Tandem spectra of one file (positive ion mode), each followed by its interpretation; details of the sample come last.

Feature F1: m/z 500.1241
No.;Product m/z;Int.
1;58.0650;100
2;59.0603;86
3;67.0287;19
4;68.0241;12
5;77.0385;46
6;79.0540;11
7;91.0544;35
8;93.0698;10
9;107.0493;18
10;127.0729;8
Fragments with one fitting formula: 91.0544 C7H7+, 77.0385 C6H5+, 67.0287 C3H3N2+, 59.0603 C2H7N2+, 58.0650 C3H8N+. Often a marker: 91.0544 (benzyl or tropylium); isomers are possible. RT 230 s.

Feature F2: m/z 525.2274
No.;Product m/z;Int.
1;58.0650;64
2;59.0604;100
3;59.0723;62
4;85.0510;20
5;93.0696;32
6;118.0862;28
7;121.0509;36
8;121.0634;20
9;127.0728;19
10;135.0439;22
Fragments with one fitting formula: 118.0862 C5H12NO2+, 93.0696 C7H9+, 59.0604 C2H7N2+, 58.0650 C3H8N+. RT 230 s.

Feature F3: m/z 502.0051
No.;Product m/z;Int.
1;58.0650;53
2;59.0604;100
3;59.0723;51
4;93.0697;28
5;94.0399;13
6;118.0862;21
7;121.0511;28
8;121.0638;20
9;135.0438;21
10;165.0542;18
Fragments with one fitting formula: 118.0862 C5H12NO2+, 94.0399 C4H4N3+, 93.0697 C7H9+, 59.0604 C2H7N2+, 58.0650 C3H8N+. RT 233 s.

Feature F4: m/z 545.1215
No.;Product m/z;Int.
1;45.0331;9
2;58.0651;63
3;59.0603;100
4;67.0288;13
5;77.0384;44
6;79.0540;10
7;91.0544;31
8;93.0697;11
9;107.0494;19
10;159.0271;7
Fragments with one fitting formula: 107.0494 C7H7O+, 91.0544 C7H7+, 77.0384 C6H5+, 59.0603 C2H7N2+, 58.0651 C3H8N+. Often a marker: 91.0544 (benzyl or tropylium); isomers are possible. RT 235 s.

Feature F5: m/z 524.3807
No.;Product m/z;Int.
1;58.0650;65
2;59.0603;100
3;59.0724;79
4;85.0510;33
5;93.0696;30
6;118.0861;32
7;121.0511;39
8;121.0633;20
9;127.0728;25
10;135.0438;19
Fragments with one fitting formula: 118.0861 C5H12NO2+, 93.0696 C7H9+, 59.0603 C2H7N2+, 58.0650 C3H8N+. RT 229 s.

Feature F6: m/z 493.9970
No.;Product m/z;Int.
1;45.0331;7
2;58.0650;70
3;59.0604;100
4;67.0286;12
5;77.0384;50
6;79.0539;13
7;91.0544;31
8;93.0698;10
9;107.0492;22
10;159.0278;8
Fragments with one fitting formula: 107.0492 C7H7O+, 91.0544 C7H7+, 77.0384 C6H5+, 59.0604 C2H7N2+, 58.0650 C3H8N+. Often a marker: 91.0544 (benzyl or tropylium); isomers are possible. RT 236 s.

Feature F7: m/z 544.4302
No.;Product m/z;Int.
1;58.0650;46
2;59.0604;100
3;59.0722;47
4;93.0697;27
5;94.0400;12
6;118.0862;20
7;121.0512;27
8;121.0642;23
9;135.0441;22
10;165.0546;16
Fragments with one fitting formula: 118.0862 C5H12NO2+, 94.0400 C4H4N3+, 93.0697 C7H9+, 59.0604 C2H7N2+, 58.0650 C3H8N+. RT 234 s.

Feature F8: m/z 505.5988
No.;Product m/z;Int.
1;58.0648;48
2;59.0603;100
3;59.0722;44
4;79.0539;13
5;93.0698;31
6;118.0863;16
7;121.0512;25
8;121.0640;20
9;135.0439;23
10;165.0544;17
Fragments with one fitting formula: 118.0863 C5H12NO2+, 93.0698 C7H9+, 79.0539 C6H7+, 59.0603 C2H7N2+, 58.0648 C3H8N+. RT 235 s.

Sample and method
Study organism: Water
Study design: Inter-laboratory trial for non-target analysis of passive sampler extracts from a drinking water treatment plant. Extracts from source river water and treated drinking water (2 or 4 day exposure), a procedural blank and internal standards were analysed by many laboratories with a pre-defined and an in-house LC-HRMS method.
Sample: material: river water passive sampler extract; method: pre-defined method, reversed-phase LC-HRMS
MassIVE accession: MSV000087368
